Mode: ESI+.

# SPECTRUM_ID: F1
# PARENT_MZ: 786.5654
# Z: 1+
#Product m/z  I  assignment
43.015  15
59.942  5
60.044  83
60.084  3
73.075  24
101.069  1
102.092  100
102.124  6
102.945  4
233.173  12  C12H25O4+
233.205  1
369.991  5
588.272  9
769.595  9
769.635  1
Annotation: Best ion formula, uncertain: C43H81NO9P+. A better scan would help confirm this. (p = 0.77). It comes off at 8.5 min.

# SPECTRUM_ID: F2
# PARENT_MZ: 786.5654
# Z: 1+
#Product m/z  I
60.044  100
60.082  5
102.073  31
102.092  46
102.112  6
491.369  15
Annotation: Best ion formula, uncertain: C43H81NO9P+. A better scan would help confirm this. (p = 0.75). It comes off at 8.5 min.

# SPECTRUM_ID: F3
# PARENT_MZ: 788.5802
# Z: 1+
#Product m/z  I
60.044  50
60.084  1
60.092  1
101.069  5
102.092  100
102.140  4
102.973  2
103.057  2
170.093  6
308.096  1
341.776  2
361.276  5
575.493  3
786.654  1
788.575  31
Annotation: Low-mass fragments fit 102.092 C5H12NO+, 60.044 C2H6NO+. No confident formula. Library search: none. It comes off at 8.5 min.

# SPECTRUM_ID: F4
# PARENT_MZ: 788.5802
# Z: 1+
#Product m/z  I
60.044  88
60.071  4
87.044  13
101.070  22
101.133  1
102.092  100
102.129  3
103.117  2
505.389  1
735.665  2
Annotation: Low-mass fragments fit 102.092 C5H12NO+, 101.070 C4H9N2O+, 87.044 C4H7O2+, 60.044 C2H6NO+. No confident formula. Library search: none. It comes off at 8.5 min.

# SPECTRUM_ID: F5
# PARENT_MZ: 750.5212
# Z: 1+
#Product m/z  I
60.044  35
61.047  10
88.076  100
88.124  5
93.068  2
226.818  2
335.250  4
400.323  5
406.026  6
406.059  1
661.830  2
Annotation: Low-mass fragments fit 88.076 C4H10NO+, 60.044 C2H6NO+. No confident formula. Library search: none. It comes off at 8.6 min.

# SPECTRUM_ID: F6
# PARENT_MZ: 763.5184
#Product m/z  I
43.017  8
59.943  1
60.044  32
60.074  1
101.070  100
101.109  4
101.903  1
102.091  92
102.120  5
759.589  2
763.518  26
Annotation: Low-mass fragments fit 101.070 C4H9N2O+, 60.044 C2H6NO+, 43.017 C2H3O+. No confident formula. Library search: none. It comes off at 8.6 min.

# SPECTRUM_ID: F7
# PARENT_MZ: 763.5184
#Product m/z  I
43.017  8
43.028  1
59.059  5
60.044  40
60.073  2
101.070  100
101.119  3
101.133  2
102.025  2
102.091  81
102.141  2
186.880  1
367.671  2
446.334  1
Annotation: Low-mass fragments fit 101.070 C4H9N2O+, 60.044 C2H6NO+, 43.017 C2H3O+. No confident formula. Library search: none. It comes off at 8.6 min.

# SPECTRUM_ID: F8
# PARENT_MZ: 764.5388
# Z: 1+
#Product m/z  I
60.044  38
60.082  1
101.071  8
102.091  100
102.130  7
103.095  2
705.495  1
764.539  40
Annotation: Low-mass fragments fit 101.071 C4H9N2O+, 60.044 C2H6NO+. No confident formula. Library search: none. It comes off at 8.6 min.

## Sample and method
Species: Thapsia garganica
Preparation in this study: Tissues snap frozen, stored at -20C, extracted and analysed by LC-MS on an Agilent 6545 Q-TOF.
Title: Thapsia Chemical Defense
